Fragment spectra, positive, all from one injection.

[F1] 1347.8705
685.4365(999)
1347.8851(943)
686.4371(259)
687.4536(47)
The ion is C84H126NaO8P2+. This ion alone may not settle the call. Some main peaks are unassigned, so the spectrum may be mixed. RT = 3.7 min

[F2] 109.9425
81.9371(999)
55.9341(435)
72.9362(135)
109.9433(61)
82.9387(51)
Likely inorganic or metal-containing ion. RT = 4.2 min

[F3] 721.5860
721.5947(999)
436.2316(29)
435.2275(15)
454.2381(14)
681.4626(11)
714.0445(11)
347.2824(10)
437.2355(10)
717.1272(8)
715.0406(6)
Best ion formula, uncertain: C51H77O2+. This scan alone may not settle the call. RT = 3.3 min

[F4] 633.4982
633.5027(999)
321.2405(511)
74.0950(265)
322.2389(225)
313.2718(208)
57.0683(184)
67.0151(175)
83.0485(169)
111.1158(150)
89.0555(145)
Low-mass fragments fit 111.1158 C8H15+, 74.0950 C4H12N+, 57.0683 C4H9+. RT = 3.5 min

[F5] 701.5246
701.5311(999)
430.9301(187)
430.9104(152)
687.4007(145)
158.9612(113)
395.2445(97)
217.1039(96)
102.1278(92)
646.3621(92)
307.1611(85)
Low-mass fragments fit 102.1278 C6H16N+. RT = 3.6 min

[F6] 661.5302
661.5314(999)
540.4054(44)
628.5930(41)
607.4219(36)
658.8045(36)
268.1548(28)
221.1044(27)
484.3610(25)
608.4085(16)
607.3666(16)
Best ion formula, uncertain: C39H74NaO6+. This scan alone may not settle the call. RT = 3.6 min

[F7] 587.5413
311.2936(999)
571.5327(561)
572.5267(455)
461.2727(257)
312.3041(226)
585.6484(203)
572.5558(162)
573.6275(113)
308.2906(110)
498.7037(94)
[M+Na]+ of C36H72N2O2; a weak lead is N-[2-(hexadecanoylamino)ethyl]octadecanamide, CCCCCCCCCCCCCCCCCC(=O)NCCNC(=O)CCCCCCCCCCCCCCC or something close to it. This ion alone may not settle the call. RT = 4.0 min

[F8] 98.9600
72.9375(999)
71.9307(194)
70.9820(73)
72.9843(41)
Likely inorganic or metal-containing ion. RT = 4.1 min

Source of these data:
Organism: Antarctic bacteria
Instrument: Agilent QTOF
Medium: SCA
Treatment: sodium nitroprusside (SNP)
Project: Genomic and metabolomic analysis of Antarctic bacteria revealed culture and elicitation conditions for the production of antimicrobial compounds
